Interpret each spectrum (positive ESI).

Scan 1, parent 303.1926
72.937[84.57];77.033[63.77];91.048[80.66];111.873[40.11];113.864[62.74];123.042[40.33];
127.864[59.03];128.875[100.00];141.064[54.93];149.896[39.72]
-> No confident formula. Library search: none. tR 4.6 min.

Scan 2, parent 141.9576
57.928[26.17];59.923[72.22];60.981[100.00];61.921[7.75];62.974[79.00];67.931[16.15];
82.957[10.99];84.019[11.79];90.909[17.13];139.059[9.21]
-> Reads as inorganic or metal-containing ion. This scan alone may not settle the call. tR 4.9 min.

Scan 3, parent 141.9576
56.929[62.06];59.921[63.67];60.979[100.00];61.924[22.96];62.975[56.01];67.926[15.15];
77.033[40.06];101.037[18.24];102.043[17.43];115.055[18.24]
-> No confident formula. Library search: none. tR 4.7 min.

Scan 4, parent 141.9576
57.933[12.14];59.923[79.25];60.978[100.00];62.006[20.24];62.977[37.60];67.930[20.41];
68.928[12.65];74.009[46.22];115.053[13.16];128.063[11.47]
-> Reads as inorganic or metal-containing ion. This scan alone may not settle the call. tR 4.9 min.

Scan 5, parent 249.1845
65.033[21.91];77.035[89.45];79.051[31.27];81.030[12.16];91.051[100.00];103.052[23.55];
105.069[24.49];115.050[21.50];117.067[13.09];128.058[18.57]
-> Ion formula probably C16H25O2+. Some main peaks are unassigned, so the spectrum may be mixed. tR 4.6 min.

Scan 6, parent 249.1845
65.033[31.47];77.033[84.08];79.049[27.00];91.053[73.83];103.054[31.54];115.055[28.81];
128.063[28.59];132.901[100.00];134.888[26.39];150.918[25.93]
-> Ion formula probably C16H25O2+. Some main peaks are unassigned, so the spectrum may be mixed. tR 4.8 min.

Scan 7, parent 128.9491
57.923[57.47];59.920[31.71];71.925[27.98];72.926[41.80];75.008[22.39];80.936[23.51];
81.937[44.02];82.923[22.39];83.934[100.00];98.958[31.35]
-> No confident formula. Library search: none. tR 4.9 min.

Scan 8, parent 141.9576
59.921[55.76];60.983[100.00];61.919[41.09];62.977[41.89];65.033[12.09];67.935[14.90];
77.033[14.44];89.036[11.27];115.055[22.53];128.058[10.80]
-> No confident formula. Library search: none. tR 4.8 min.

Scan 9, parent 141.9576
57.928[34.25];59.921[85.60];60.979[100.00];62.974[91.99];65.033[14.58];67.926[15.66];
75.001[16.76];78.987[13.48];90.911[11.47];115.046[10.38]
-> Reads as inorganic or metal-containing ion. This scan alone may not settle the call. tR 5.1 min.

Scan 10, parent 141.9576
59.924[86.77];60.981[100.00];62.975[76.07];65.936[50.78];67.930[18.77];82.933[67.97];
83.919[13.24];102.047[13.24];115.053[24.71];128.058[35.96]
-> Reads as inorganic or metal-containing ion. This scan alone may not settle the call. tR 4.9 min.

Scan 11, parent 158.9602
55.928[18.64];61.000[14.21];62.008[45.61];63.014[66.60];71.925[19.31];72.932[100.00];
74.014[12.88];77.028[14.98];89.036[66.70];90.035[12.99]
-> No confident formula. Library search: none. tR 4.9 min.

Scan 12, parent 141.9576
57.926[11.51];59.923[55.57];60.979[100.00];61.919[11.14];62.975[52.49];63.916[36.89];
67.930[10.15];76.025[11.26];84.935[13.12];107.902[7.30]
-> Reads as inorganic or metal-containing ion. tR 5.0 min.

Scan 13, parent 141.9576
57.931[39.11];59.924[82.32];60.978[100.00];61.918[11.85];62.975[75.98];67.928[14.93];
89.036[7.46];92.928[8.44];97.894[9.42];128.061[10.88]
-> Reads as inorganic or metal-containing ion. tR 5.0 min.

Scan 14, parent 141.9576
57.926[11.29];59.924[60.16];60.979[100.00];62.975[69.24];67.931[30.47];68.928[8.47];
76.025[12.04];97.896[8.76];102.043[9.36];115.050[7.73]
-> Reads as inorganic or metal-containing ion. This scan alone may not settle the call. tR 5.0 min.

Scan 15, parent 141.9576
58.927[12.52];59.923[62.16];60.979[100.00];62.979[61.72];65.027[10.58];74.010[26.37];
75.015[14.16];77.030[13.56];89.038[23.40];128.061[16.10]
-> Reads as inorganic or metal-containing ion. This scan alone may not settle the call. tR 4.8 min.

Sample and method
Sample origin: Tasmannia piperita
Instrument: Xevo G2 XS Tof
Preparation in this study: Plant extract analysed by UPLC-QTOF (Xevo G2 XS) in data-dependent acquisition mode.
Material: plant extract
Method: collision energy ramp 45-60 V
Project: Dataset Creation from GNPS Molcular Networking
